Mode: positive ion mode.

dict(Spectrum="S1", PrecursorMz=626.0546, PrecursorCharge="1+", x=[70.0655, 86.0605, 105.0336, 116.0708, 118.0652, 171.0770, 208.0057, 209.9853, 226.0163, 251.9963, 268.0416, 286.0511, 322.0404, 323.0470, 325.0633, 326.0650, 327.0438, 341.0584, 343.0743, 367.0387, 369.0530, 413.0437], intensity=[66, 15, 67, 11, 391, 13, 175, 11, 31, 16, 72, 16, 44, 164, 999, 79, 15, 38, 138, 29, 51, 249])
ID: By mass alone: 118.0652 C8H8N+, 70.0655 C4H8N+. Eluted at 1.3 min.

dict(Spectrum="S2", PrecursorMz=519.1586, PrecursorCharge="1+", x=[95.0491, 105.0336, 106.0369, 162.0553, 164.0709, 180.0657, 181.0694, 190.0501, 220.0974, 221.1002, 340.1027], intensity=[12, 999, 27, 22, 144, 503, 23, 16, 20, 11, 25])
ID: Formula candidates: C28H27N2O6S+ 0.12. Eluted at 1.4 min.

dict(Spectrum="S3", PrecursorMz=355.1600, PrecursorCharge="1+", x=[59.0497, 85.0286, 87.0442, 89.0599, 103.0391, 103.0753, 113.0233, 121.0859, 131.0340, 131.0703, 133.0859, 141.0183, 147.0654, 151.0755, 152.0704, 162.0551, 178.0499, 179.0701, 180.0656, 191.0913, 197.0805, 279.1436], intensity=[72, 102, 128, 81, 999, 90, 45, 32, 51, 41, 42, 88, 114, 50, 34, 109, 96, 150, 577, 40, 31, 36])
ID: Best ion formula, uncertain: C14H27O10+. Eluted at 1.9 min.
Structure candidates for C14H26O10 [M+H]+, most likely first: O=C(O)OCCCOCCOCCOCCOCCCOC(=O)O 14%; COCCOC(=O)OCCOC(C)COCCOC(=O)OCCO 6%; COCCOCCOC(=O)C(O)C(O)C(=O)OCCOCCOC 5%; not listed 75%
Annotated peaks: 59.0497 C3H7O+; 85.0286 C4H5O2+; 87.0442 C4H7O2+; 89.0599 C4H9O2+; 103.0391 C4H7O3+; 103.0753 C5H11O2+; 113.0233 C5H5O3+; 131.0340 C5H7O4+; 131.0703 C6H11O3+; 133.0859 C6H13O3+; 141.0183 C6H5O4+; 147.0654 C6H11O4+; 151.0755 C9H11O2+; 179.0701 C10H11O3+; 191.0913 C8H15O5+

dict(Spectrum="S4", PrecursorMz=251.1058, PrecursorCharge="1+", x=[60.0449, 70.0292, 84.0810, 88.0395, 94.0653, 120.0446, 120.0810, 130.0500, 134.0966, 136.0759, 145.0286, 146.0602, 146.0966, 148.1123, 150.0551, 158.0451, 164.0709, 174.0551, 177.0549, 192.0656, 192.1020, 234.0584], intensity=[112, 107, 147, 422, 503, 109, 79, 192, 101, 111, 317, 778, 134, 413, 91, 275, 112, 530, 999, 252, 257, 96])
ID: By mass alone: 148.1123 C10H14N+, 146.0966 C10H12N+, 134.0966 C9H12N+, 130.0500 C5H8NO3+, 120.0810 C8H10N+, 94.0653 C6H8N+, 88.0395 C3H6NO2+, 84.0810 C5H10N+, 70.0292 C3H4NO+, 60.0449 C2H6NO+. Eluted at 2.0 min.

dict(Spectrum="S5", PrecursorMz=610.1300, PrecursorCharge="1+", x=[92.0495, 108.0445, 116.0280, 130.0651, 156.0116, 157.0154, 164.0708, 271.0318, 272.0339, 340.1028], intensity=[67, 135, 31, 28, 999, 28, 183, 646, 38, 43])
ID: By mass alone: 108.0445 C6H6NO+, 92.0495 C6H6N+. Eluted at 2.1 min.

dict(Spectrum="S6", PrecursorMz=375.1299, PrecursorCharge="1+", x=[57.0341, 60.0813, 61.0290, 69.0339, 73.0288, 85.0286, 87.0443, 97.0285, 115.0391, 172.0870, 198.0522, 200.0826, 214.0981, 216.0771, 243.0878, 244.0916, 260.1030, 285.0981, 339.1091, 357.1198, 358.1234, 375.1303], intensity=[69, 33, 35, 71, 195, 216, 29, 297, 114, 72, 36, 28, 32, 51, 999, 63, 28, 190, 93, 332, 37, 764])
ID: Likely formula C17H18N4O6 ([M+H]+, ion C17H19N4O6+). Eluted at 2.1 min.
Structure candidates for C17H18N4O6 [M+H]+, most likely first: Vitamin B2 aldehyde, Cc1cc2nc3c(=O)[nH]c(=O)nc-3n(CC(O)C(O)C(O)C=O)c2cc1C 30%; Cc1cc2nc3c(=O)[nH]c(=O)nc-3n(CC3OC(O)C(O)C3O)c2cc1C 14%; not listed 56%
Annotated peaks: 57.0341 C3H5O+; 69.0339 C4H5O+; 73.0288 C3H5O2+; 85.0286 C4H5O2+; 97.0285 C5H5O2+; 115.0391 C5H7O3+; 172.0870 C10H10N3+; 216.0771 C11H10N3O2+; 243.0878 C12H11N4O2+; 285.0981 C14H13N4O3+ (C3H6O3 lost); 339.1091 C17H15N4O4+ (2 H2O lost); 357.1198 C17H17N4O5+ (H2O lost); 375.1303 C17H19N4O6+ precursor

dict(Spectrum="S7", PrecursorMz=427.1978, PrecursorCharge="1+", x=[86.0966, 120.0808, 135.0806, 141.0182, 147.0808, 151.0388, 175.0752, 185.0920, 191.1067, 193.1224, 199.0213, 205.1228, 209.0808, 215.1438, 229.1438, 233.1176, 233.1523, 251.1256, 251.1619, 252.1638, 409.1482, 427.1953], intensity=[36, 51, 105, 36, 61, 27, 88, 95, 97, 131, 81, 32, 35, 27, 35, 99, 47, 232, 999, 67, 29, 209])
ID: By mass alone: 135.0806 C9H11O+, 120.0808 C8H10N+. Eluted at 2.4 min.

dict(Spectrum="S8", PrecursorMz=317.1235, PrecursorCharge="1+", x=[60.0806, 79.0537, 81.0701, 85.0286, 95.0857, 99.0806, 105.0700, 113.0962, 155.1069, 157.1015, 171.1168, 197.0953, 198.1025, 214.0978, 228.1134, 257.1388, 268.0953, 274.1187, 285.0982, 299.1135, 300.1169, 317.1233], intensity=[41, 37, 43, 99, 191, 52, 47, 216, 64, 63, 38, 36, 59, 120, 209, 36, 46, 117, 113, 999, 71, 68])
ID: Likely formula C15H16N4O4 ([M+H]+, ion C15H17N4O4+). Class: Pteridines and derivatives. Eluted at 2.5 min.
Annotated peaks: 60.0806 C3H10N+; 81.0701 C6H9+; 85.0286 C4H5O2+; 95.0857 C7H11+; 99.0806 C6H11O+; 105.0700 C8H9+; 113.0962 C7H13O+; 157.1015 C12H13+; 198.1025 C12H12N3+; 214.0978 C12H12N3O+; 228.1134 C13H14N3O+ (C2H3NO3 lost); 274.1187 C14H16N3O3+ (HNCO lost); 285.0982 C14H13N4O3+ (CH4O lost); 299.1135 C15H15N4O3+ (H2O lost); 317.1233 C15H17N4O4+ precursor

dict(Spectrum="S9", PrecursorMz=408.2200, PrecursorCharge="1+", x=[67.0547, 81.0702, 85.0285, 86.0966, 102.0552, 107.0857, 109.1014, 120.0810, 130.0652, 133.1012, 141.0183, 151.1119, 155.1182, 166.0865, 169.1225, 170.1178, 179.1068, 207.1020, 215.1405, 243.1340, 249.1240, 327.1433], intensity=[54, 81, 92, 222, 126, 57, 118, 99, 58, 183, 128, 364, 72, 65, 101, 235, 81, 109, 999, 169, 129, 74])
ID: By mass alone: 170.1178 C9H16NO2+, 169.1225 C10H17O2+, 155.1182 C8H15N2O+, 151.1119 C10H15O+, 133.1012 C10H13+, 130.0652 C9H8N+, 120.0810 C8H10N+, 109.1014 C8H13+, 107.0857 C8H11+, 102.0552 C4H8NO2+, 86.0966 C5H12N+, 85.0285 C4H5O2+, 81.0702 C6H9+, 67.0547 C5H7+. Possible markers: 86.0966 (leucine or isoleucine immonium). Eluted at 2.7 min.

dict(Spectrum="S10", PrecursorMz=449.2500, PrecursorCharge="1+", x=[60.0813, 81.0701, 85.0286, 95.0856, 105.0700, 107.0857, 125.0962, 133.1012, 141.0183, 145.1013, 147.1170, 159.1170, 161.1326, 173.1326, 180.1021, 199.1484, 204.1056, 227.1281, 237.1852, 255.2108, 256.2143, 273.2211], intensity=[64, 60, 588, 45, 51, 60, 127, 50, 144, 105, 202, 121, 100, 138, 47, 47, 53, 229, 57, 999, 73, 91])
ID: Formula candidates: C20H37N2O9+ 0.67. Assuming C20H37N2O9+: assigned ions: 273.2211 C19H29O+, 255.2108 C19H27+, 237.1852 C15H25O2+, 227.1281 C12H19O4+, 199.1484 C15H19+, 180.1021 C10H14NO2+, 173.1326 C13H17+, 161.1326 C12H17+, 159.1170 C12H15+, 147.1170 C11H15+, 145.1013 C11H13+, 141.0183 C6H5O4+, 133.1012 C10H13+, 125.0962 C8H13O+, 107.0857 C8H11+, 105.0700 C8H9+, 95.0856 C7H11+, 85.0286 C4H5O2+, 81.0701 C6H9+, 60.0813 C3H10N+. Eluted at 2.9 min.

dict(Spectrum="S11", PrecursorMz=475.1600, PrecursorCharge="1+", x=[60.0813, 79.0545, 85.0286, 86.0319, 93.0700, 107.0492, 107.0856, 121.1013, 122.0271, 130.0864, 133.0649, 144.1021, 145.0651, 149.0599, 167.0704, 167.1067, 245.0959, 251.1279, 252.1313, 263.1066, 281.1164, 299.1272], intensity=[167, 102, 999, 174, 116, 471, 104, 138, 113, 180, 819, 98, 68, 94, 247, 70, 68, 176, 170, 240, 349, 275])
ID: Likely formula C24H26O10 ([M+H]+, ion C24H27O10+). Eluted at 3.0 min.
Structure candidates for C24H26O10 [M+H]+, most likely first: Enterolactone 3''-glucuronide, O=C1OCC(Cc2cccc(OC3OC(C(=O)O)C(O)C(O)C3O)c2)C1Cc1cccc(O)c1 12%; Enterolactone 3'-glucuronide, O=C1OCC(Cc2cccc(O)c2)C1Cc1cccc(OC2OC(C(=O)O)C(O)C(O)C2O)c1 10%; not listed 78%
Annotated peaks: 79.0545 C6H7+; 85.0286 C4H5O2+; 93.0700 C7H9+; 107.0492 C7H7O+; 107.0856 C8H11+; 121.1013 C9H13+; 133.0649 C9H9O+; 145.0651 C10H9O+; 149.0599 C9H9O2+; 167.0704 C9H11O3+; 167.1067 C10H15O2+; 245.0959 C18H13O+; 251.1279 C14H19O4+; 263.1066 C18H15O2+; 281.1164 C18H17O3+; 299.1272 C18H19O4+

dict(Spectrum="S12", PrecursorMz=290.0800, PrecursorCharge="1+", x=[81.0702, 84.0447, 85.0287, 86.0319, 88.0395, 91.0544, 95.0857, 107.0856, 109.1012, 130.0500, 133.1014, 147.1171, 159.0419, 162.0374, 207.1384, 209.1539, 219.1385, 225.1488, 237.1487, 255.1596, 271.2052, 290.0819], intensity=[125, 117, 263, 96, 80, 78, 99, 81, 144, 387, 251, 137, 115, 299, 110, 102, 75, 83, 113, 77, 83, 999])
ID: By mass alone: 133.1014 C10H13+, 130.0500 C5H8NO3+, 109.1012 C8H13+, 107.0856 C8H11+, 95.0857 C7H11+, 91.0544 C7H7+, 88.0395 C3H6NO2+, 85.0287 C4H5O2+, 84.0447 C4H6NO+, 81.0702 C6H9+. Possible markers: 91.0544 (benzyl or tropylium), 84.0447 (glutamate or glutamine fragment). Eluted at 3.2 min.

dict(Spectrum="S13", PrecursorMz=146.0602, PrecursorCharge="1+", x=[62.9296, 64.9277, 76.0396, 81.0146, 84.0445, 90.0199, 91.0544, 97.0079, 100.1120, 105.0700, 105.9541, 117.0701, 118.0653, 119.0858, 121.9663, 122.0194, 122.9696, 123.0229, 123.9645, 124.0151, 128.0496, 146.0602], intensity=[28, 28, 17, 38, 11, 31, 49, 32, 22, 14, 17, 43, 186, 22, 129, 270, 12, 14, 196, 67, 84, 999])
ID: Best ion formula, uncertain: C9H8NO+. May be an in-source fragment. Eluted at 3.3 min.

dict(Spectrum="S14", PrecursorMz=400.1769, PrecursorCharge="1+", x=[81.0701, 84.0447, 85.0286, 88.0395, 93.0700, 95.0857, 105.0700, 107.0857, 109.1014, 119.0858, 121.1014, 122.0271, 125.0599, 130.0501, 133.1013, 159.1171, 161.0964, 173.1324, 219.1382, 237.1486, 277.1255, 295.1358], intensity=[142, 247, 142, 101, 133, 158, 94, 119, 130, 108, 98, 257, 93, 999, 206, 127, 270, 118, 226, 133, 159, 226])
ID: By mass alone: 173.1324 C13H17+, 159.1171 C12H15+, 133.1013 C10H13+, 130.0501 C5H8NO3+, 125.0599 C7H9O2+, 121.1014 C9H13+, 119.0858 C9H11+, 109.1014 C8H13+, 107.0857 C8H11+, 105.0700 C8H9+, 95.0857 C7H11+, 93.0700 C7H9+, 88.0395 C3H6NO2+, 85.0286 C4H5O2+, 84.0447 C4H6NO+, 81.0701 C6H9+. Possible markers: 84.0447 (glutamate or glutamine fragment). Formula candidates: C17H31NNaO6S+ 0.15. Eluted at 3.4 min.

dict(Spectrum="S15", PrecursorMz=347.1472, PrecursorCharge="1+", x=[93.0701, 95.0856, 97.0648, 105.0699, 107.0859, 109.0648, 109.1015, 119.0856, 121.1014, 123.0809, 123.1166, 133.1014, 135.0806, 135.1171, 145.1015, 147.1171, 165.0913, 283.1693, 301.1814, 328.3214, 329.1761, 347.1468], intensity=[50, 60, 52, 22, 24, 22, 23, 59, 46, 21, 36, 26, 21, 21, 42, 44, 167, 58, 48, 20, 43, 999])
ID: Best ion formula, uncertain: C17H24NaO6+. Eluted at 4.1 min.
Annotated peaks: 93.0701 C7H9+; 95.0856 C7H11+; 97.0648 C6H9O+; 105.0699 C8H9+; 107.0859 C8H11+; 109.0648 C7H9O+; 109.1015 C8H13+; 119.0856 C9H11+; 121.1014 C9H13+; 123.0809 C8H11O+; 123.1166 C9H15+; 133.1014 C10H13+; 135.0806 C9H11O+; 135.1171 C10H15+; 145.1015 C11H13+; 147.1171 C11H15+; 165.0913 C10H13O2+; 347.1468 C17H24NaO6+ precursor

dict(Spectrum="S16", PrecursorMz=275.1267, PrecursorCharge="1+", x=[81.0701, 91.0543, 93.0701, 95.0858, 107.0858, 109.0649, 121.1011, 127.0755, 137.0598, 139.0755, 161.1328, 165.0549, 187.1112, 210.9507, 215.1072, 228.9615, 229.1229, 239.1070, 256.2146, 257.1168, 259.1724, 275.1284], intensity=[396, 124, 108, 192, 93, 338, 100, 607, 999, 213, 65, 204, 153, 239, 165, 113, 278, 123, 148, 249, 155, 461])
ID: Best ion formula, uncertain: C16H19O4+. Eluted at 4.3 min.
Annotated peaks: 81.0701 C6H9+; 91.0543 C7H7+; 93.0701 C7H9+; 95.0858 C7H11+; 107.0858 C8H11+; 109.0649 C7H9O+; 121.1011 C9H13+; 127.0755 C7H11O2+; 137.0598 C8H9O2+; 139.0755 C8H11O2+; 161.1328 C12H17+; 165.0549 C9H9O3+; 187.1112 C13H15O+ (C3H4O3 lost); 215.1072 C14H15O2+ (C2H4O2 lost); 229.1229 C15H17O2+ (CH2O2 lost); 239.1070 C16H15O2+ (2 H2O lost); 257.1168 C16H17O3+ (H2O lost); 275.1284 C16H19O4+ precursor

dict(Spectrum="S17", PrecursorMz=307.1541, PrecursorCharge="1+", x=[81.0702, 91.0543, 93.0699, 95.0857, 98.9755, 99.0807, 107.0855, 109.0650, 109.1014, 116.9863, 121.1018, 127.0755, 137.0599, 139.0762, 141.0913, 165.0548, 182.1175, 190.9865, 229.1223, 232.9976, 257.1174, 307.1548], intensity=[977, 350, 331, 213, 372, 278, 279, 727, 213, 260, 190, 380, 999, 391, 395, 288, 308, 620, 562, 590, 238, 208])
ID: Likely formula C17H22O5 ([M+H]+, ion C17H23O5+). Eluted at 5.0 min.
Annotated peaks: 81.0702 C6H9+; 91.0543 C7H7+; 93.0699 C7H9+; 95.0857 C7H11+; 99.0807 C6H11O+; 107.0855 C8H11+; 109.0650 C7H9O+; 109.1014 C8H13+; 121.1018 C9H13+; 127.0755 C7H11O2+; 137.0599 C8H9O2+; 139.0762 C8H11O2+; 141.0913 C8H13O2+; 165.0548 C9H9O3+; 229.1223 C15H17O2+ (C2H6O3 lost); 257.1174 C16H17O3+ (CH6O2 lost); 307.1548 C17H23O5+ precursor

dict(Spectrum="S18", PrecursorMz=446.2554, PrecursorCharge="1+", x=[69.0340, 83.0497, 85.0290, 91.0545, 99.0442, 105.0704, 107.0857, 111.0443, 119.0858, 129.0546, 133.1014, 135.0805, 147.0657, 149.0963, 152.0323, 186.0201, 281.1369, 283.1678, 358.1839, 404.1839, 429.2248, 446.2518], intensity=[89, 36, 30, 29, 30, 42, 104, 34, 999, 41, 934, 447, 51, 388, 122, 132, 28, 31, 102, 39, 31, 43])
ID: Likely formula C25H32O6 ([M+NH4]+, ion C25H36NO6+). Eluted at 5.0 min.
Structure candidates for C25H32O6 [M+NH4]+, most likely first: Cc1ccc(C2OC3COC(c4ccc(C(C)C)cc4)OC3C(C(O)CO)O2)cc1C 12%; Cc1ccc(C2OCC3OC(c4ccc(C(C)C)cc4)OC(C(O)CO)C3O2)cc1C 4%; not listed 84%
Annotated peaks: 69.0340 C4H5O+; 105.0704 C8H9+; 107.0857 C8H11+; 119.0858 C9H11+; 129.0546 C6H9O3+; 133.1014 C10H13+; 135.0805 C9H11O+; 147.0657 C6H11O4+; 149.0963 C10H13O+; 446.2518 C25H36NO6+ precursor

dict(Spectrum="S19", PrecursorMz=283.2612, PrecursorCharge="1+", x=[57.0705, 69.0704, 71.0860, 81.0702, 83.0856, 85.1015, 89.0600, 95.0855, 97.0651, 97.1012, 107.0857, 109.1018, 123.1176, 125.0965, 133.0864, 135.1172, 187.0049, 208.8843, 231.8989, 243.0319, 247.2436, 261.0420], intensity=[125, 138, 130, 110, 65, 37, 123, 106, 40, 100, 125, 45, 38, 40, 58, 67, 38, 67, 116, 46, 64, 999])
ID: By mass alone: 83.0856 C6H11+, 81.0702 C6H9+, 71.0860 C5H11+, 69.0704 C5H9+, 57.0705 C4H9+. Eluted at 8.4 min.

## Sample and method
Organism or sample type: Homo sapiens
Acquired on: Q Exactive
Method: C18 positive ESI, Q Exactive
Material: urine
Clinical group: healthy
Extract: methanol
Data set: Amerindians UrbanizationGradient
